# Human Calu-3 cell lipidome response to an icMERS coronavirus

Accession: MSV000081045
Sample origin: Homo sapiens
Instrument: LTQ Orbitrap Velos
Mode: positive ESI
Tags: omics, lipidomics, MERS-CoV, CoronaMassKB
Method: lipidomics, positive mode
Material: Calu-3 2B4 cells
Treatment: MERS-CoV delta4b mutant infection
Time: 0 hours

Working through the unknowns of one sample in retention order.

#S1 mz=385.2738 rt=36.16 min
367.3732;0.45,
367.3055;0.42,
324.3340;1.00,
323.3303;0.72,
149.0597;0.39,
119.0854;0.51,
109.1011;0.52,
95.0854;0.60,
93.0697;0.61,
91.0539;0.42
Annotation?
Best ion formula, uncertain: C25H37O3+. This scan alone may not settle the call. Estimated probability 0.79.
Fragment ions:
  91.0539 C7H7+
  93.0697 C7H9+
  95.0854 C7H11+
  109.1011 C8H13+
  119.0854 C9H11+
  149.0597 C9H9O2+

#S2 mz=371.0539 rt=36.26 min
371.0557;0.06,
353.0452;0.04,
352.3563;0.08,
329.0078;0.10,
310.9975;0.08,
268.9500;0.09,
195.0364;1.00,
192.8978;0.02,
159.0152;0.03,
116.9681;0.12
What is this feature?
Likely metal adduct ion. Estimated probability 0.78.

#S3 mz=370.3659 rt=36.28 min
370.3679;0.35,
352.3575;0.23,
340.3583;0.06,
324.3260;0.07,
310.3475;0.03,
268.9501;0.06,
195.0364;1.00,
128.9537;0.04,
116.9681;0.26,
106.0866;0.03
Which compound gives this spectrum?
Best ion formula, uncertain: C23H48NO2+. This scan alone may not settle the call. Much of the strong signal is not assigned to this ion.

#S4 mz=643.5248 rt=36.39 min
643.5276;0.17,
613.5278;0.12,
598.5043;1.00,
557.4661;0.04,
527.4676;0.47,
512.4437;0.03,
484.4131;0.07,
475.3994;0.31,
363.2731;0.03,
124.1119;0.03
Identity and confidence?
Likely inorganic or metal-containing ion. This scan alone may not settle the call. Estimated probability 0.78.

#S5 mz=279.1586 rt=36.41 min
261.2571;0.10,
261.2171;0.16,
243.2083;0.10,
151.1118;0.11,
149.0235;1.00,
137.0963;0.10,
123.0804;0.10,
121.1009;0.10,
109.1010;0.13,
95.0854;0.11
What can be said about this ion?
C16H23O4+; most likely C16H22O4 as [M+H]+. No structure assigned. Likely class: Benzene and substituted derivatives. Estimated probability 0.89.
Fragment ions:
  95.0854 C7H11+
  109.1010 C8H13+
  121.1009 C9H13+
  123.0804 C8H11O+
  137.0963 C9H13O+
  149.0235 C8H5O3+
  151.1118 C10H15O+
Chance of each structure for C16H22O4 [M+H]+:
  30% Dibutyl phthalate, CCCCOC(=O)c1ccccc1C(=O)OCCCC
  7% Diisobutyl phthalate, CC(C)COC(=O)c1ccccc1C(=O)OCC(C)C
  5% MEHP, CCCCC(CC)COC(=O)c1ccccc1C(=O)O
  58% not listed

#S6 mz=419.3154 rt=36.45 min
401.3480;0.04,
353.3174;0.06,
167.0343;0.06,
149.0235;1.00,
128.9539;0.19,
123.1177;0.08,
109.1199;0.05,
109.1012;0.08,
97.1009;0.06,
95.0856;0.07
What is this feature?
C26H43O4+; most likely C26H42O4 as [M+H]+. No structure assigned. Likely class: Benzene and substituted derivatives. Estimated probability 0.86.
Fragment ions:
  95.0856 C7H11+
  97.1009 C7H13+
  109.1012 C8H13+
  123.1177 C9H15+
  149.0235 C8H5O3+
  167.0343 C8H7O4+
Chance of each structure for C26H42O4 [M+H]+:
  30% Diisononyl phthalate, CC(C)CCCCCCOC(=O)c1ccccc1C(=O)OCCCCCCC(C)C
  4% Dinonyl phthalate, CCCCCCCCCOC(=O)c1ccccc1C(=O)OCCCCCCCCC
  3% 2-octadecoxycarbonylbenzoic acid, CCCCCCCCCCCCCCCCCCOC(=O)c1ccccc1C(=O)O
  63% not listed

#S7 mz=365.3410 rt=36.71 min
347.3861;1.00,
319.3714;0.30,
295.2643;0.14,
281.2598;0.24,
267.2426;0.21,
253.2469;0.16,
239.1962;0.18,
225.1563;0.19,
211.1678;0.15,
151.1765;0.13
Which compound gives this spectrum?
Composition C24H45O2+; not identified further. This scan alone may not settle the call. Much of the strong signal is not assigned to this ion.

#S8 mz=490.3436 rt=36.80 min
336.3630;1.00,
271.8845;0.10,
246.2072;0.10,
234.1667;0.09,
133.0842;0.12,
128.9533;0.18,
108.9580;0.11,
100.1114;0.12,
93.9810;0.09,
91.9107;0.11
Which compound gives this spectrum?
Best ion formula, uncertain: C29H49NO3P+. Another ion of the same compound would help confirm this. Estimated probability 0.54.
Fragment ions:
  336.3630 C23H46N+

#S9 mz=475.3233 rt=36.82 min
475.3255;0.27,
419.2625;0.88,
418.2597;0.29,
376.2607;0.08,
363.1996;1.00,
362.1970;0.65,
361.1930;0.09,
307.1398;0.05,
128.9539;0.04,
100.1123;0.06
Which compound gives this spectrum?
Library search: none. No formula scored well. Precursor loses C4H8 to 419.2625. Fragments with one fitting formula: 100.1123 C6H14N+.

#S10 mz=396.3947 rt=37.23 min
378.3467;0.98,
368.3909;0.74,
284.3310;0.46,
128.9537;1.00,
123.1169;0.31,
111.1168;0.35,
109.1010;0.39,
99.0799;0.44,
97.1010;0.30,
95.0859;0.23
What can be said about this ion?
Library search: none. No formula scored well. Fragments with one fitting formula: 123.1169 C9H15+, 111.1168 C8H15+, 109.1010 C8H13+, 97.1010 C7H13+, 95.0859 C7H11+.

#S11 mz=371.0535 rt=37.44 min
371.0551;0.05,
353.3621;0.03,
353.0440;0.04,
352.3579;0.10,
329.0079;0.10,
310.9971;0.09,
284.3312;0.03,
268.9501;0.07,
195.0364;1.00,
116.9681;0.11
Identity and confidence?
Likely metal adduct ion. Estimated probability 0.78.

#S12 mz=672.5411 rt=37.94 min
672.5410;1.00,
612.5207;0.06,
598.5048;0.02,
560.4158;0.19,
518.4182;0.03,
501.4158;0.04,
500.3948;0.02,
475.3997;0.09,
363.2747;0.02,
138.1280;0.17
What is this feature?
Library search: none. Tentative formulas, best first: C38H74NO8+ 0.43. Precursor loses C2H4O2 to 612.5207. Fragments with one fitting formula: 138.1280 C9H16N+.

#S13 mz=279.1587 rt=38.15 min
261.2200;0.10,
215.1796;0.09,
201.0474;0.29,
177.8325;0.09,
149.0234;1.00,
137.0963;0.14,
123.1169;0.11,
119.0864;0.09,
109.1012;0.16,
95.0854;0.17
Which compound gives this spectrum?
C16H23O4+; most likely C16H22O4 as [M+H]+. No structure assigned. Likely class: Benzene and substituted derivatives. Estimated probability 0.92.
Fragment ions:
  95.0854 C7H11+
  109.1012 C8H13+
  119.0864 C9H11+
  123.1169 C9H15+
  137.0963 C9H13O+
  149.0234 C8H5O3+
Chance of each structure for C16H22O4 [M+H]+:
  30% Dibutyl phthalate, CCCCOC(=O)c1ccccc1C(=O)OCCCC
  7% Diisobutyl phthalate, CC(C)COC(=O)c1ccccc1C(=O)OCC(C)C
  5% MEHP, CCCCC(CC)COC(=O)c1ccccc1C(=O)O
  58% not listed

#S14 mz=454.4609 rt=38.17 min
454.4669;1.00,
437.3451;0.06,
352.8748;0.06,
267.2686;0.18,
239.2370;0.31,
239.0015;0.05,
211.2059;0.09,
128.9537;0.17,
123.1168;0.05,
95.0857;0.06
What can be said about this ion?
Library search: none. No formula scored well. Fragments with one fitting formula: 123.1168 C9H15+, 95.0857 C7H11+.

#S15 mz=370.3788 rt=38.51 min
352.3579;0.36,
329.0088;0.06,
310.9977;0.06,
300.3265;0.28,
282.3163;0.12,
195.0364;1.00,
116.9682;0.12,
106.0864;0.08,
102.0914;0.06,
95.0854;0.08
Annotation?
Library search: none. No formula scored well. Fragments with one fitting formula: 106.0864 C4H12NO2+, 102.0914 C5H12NO+, 95.0854 C7H11+.

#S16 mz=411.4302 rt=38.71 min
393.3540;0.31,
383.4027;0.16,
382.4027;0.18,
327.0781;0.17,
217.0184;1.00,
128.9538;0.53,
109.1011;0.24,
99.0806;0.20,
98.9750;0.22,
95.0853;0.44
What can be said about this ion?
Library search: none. No formula scored well. Fragments with one fitting formula: 109.1011 C8H13+, 99.0806 C6H11O+, 95.0853 C7H11+.

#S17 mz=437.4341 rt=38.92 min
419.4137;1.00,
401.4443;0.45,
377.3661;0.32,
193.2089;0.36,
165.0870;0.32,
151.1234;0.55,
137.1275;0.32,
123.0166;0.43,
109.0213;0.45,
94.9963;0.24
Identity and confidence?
Composition C29H57O2+; not identified further. This scan alone may not settle the call. Much of the strong signal is not assigned to this ion.

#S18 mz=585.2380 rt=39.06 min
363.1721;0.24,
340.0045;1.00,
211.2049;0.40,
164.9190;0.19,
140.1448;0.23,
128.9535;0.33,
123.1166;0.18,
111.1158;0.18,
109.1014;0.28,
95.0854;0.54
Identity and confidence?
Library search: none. No formula scored well. Fragments with one fitting formula: 123.1166 C9H15+, 109.1014 C8H13+, 95.0854 C7H11+.

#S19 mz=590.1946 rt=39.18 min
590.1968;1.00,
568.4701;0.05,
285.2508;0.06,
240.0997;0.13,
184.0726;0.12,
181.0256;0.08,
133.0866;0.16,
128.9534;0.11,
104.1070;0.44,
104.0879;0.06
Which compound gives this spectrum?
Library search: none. No formula scored well. Fragments with one fitting formula: 133.0866 C6H13O3+, 104.1070 C5H14NO+. Commonly read as 133.0866 (polyethylene glycol unit), 104.1070 (choline), though other structures fit.

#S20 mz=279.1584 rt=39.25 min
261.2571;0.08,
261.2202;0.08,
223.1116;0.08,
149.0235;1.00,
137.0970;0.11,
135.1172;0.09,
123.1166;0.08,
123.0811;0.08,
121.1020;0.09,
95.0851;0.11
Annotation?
C16H23O4+; most likely C16H22O4 as [M+H]+. No structure assigned. Likely class: Benzene and substituted derivatives. Estimated probability 0.93.
Fragment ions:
  95.0851 C7H11+
  121.1020 C9H13+
  123.0811 C8H11O+
  123.1166 C9H15+
  135.1172 C10H15+
  137.0970 C9H13O+
  149.0235 C8H5O3+
Chance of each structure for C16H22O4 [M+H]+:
  30% Dibutyl phthalate, CCCCOC(=O)c1ccccc1C(=O)OCCCC
  7% Diisobutyl phthalate, CC(C)COC(=O)c1ccccc1C(=O)OCC(C)C
  5% MEHP, CCCCC(CC)COC(=O)c1ccccc1C(=O)O
  58% not listed

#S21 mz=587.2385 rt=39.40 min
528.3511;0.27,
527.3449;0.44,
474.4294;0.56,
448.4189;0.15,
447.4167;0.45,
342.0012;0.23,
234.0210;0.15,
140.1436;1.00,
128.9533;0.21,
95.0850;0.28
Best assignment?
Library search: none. No formula scored well. Fragments with one fitting formula: 140.1436 C9H18N+, 95.0850 C7H11+.

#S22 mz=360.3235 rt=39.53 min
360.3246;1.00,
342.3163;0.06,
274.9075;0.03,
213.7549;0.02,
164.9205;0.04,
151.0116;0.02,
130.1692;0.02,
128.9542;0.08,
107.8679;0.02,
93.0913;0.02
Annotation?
Composition C22H43NNaO+; not identified further. Another ion of the same compound would help confirm this.

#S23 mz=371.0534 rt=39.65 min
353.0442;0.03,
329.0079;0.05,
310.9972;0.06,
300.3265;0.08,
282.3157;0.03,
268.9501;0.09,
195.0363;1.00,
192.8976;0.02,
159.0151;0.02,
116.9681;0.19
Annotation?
Likely metal adduct ion. Estimated probability 0.78.

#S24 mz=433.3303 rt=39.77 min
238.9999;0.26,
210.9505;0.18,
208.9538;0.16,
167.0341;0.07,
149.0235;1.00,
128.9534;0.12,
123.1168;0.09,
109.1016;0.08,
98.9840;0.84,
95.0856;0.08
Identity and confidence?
Best ion formula, uncertain: C27H45O4+.

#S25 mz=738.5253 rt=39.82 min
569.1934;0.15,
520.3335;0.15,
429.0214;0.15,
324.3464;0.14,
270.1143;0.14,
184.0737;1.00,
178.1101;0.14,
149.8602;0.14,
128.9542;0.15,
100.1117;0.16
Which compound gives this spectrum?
Best ion formula, uncertain: C38H77NO10P+.

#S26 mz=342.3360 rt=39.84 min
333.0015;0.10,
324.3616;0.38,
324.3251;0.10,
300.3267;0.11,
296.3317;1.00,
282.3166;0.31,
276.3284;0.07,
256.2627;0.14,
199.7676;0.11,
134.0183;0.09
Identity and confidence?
[M+H]+ of C21H43NO2; a weak lead is CCCCCCCCCCCCCCCNC(C(=O)O)C(C)CC or something close to it. Likely class: Carboxylic acids and derivatives. Estimated probability 0.69.
Fragment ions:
  256.2627 C16H34NO+ (C5H10O lost)
  282.3166 C19H40N+ (C2H4O2 lost)
  296.3317 C20H42N+ (CH2O2 lost)
  300.3267 C19H42NO+ (C2H2O lost)
  324.3251 C21H42NO+ (H2O lost)
Chance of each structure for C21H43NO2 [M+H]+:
  22% CCCCCCCCCCCCCCCNC(CC(C)C)C(=O)O
  17% CCCCCCCCCCCCCCCNC(C(=O)O)C(C)CC
  61% not listed

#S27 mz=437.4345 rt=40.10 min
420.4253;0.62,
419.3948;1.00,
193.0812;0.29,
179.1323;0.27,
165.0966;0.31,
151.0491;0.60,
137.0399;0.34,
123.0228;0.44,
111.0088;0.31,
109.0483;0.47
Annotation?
Composition C29H57O2+; not identified further. This scan alone may not settle the call. Much of the strong signal is not assigned to this ion.

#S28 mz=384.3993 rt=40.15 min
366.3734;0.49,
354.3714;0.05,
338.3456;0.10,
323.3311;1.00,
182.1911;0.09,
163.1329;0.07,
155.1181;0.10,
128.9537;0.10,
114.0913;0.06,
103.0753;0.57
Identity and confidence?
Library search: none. No formula scored well. Fragments with one fitting formula: 163.1329 C8H19O3+, 155.1181 C8H15N2O+.

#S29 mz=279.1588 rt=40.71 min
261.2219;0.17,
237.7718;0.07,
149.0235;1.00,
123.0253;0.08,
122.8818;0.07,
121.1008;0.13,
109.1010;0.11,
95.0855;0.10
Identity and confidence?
C16H23O4+; most likely C16H22O4 as [M+H]+. No structure assigned. Likely class: Benzene and substituted derivatives. Estimated probability 0.95.
Fragment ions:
  95.0855 C7H11+
  109.1010 C8H13+
  121.1008 C9H13+
  149.0235 C8H5O3+
Chance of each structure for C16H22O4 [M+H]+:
  30% Dibutyl phthalate, CCCCOC(=O)c1ccccc1C(=O)OCCCC
  7% Diisobutyl phthalate, CC(C)COC(=O)c1ccccc1C(=O)OCC(C)C
  5% MEHP, CCCCC(CC)COC(=O)c1ccccc1C(=O)O
  58% not listed

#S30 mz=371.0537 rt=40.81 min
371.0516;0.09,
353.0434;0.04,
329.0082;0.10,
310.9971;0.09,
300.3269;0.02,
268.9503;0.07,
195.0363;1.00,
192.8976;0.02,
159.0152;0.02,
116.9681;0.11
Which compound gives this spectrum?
Likely metal adduct ion. Estimated probability 0.78.

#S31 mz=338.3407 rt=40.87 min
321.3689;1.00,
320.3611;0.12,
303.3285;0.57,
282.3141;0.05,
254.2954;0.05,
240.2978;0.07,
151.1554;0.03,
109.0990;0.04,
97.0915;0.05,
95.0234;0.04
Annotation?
Composition C22H44NO+; not identified further. This scan alone may not settle the call. Much of the strong signal is not assigned to this ion.

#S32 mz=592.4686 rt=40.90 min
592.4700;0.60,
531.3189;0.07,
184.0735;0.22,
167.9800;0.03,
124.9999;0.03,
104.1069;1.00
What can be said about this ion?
C32H67NO6P+; most likely C32H66NO6P as [M+H]+. No structure assigned. Likely class: Glycerophospholipids. Estimated probability 0.98.
Fragment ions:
  104.1069 C5H14NO+
  184.0735 C5H15NO4P+
  592.4700 C32H67NO6P+ (precursor)

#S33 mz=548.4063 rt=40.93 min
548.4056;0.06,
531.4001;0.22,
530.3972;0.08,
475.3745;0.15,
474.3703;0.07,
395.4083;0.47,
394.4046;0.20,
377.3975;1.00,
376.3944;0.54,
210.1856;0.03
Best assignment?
Best ion formula, uncertain: C29H59NO6P+.

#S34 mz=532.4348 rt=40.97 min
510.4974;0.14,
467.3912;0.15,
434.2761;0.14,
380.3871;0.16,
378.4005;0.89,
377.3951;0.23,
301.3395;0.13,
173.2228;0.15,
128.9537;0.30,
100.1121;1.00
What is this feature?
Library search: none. No formula scored well. Fragments with one fitting formula: 100.1121 C6H14N+.
